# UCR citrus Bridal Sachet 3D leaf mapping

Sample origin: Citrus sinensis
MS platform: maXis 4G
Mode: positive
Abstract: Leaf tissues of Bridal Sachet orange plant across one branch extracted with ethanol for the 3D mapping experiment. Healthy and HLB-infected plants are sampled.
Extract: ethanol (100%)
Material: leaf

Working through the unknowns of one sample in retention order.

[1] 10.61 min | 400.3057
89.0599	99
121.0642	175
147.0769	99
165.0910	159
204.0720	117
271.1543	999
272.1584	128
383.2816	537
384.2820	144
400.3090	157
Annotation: [M+NH4]+ of C22H38O5; best candidate, uncertain: Triton X-45(n=4), CC(C)(C)CC(C)(C)c1ccc(OCCOCCOCCOCCO)cc1. (p = 0.68).
Structure candidates for C22H38O5 [M+NH4]+, most likely first: Triton X-45(n=4), CC(C)(C)CC(C)(C)c1ccc(OCCOCCOCCOCCO)cc1 (0.68); not listed (0.32)
Assigned peaks: 121.0642 = C8H9O+; 165.0910 = C10H13O2+; 271.1543 = C14H23O5+; 400.3090 = C22H42NO5+ precursor

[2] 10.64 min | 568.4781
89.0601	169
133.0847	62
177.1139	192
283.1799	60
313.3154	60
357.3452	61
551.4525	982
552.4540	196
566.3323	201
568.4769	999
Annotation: Tentatively CCCCCCCCCCCCCCCCOCCOCCOCCOCCOCCOCCOCCO or a related isomer (C30H62O8, [M+NH4]+). A better scan would help confirm this. (p = 0.61).
Structure candidates for C30H62O8 [M+NH4]+, most likely first: CCCCCCCCCCCCCCCCOCCOCCOCCOCCOCCOCCOCCO (0.61); not listed (0.39)
Assigned peaks: 551.4525 = C30H63O8+; 568.4769 = C30H66NO8+ precursor

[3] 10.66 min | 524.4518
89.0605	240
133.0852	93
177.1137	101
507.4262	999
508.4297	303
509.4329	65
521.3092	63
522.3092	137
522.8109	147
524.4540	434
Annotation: Ion formula probably C28H62NO7+. (p = 0.64).
Structure candidates for C28H58O7 [M+NH4]+, most likely first: CCCCCCCCCCCCCCCCOCCOCCOCCOCCOCCOCCO (0.44); not listed (0.56)
Assigned peaks: 507.4262 = C28H59O7+; 524.4540 = C28H62NO7+ precursor

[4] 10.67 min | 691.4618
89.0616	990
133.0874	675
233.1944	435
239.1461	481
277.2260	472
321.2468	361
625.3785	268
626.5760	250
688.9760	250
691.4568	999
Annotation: Ion formula probably C36H67O12+. A better scan would help confirm this. Much of the strong signal is not assigned to this ion.

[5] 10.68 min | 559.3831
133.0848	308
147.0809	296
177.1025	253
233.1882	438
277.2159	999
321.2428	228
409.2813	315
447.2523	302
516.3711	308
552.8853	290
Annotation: Ion formula probably C30H55O9+. A better scan would help confirm this.

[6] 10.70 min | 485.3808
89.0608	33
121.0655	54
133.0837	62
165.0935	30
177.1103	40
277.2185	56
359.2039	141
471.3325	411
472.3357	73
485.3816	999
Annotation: The ion is C26H54NaO6+. Another ion of the same compound would help confirm this.

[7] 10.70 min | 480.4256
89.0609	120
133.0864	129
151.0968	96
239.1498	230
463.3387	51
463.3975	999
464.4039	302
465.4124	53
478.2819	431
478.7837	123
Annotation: Ion C26H58NO6+, likely [M+NH4]+ of C26H54O6; structure open. A better scan would help confirm this. (p = 0.92).
Structure candidates for C26H54O6 [M+NH4]+, most likely first: 2-[2-[2-[2-(2-hexadecoxyethoxy)ethoxy]ethoxy]ethoxy]ethanol, CCCCCCCCCCCCCCCCOCCOCCOCCOCCOCCO (0.36); not listed (0.64)
Assigned peaks: 151.0968 = C6H15O4+; 239.1498 = C10H23O6+; 463.3975 = C26H55O6+

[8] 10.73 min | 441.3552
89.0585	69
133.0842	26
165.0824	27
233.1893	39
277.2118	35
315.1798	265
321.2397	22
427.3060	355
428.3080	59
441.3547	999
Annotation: The ion is C24H50NaO5+. Another ion of the same compound would help confirm this.
